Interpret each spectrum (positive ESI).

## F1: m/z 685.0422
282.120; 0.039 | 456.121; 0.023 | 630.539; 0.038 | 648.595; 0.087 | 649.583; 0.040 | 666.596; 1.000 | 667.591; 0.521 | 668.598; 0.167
Reads as inorganic or metal-containing ion. Estimated probability 0.65. RT = 727 s

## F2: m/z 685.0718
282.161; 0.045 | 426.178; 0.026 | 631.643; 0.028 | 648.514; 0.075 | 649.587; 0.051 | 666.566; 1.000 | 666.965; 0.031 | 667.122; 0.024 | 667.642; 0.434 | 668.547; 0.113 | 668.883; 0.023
Reads as inorganic or metal-containing ion. Estimated probability 0.65. RT = 1052 s

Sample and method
Source: Fungi
MS platform: amaZon X
Preparation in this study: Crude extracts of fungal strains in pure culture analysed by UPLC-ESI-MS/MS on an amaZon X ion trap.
Material: crude extract of pure fungal culture
Setting: root endosphere isolate
Method: UPLC-ESI-MS/MS, amaZon X
Data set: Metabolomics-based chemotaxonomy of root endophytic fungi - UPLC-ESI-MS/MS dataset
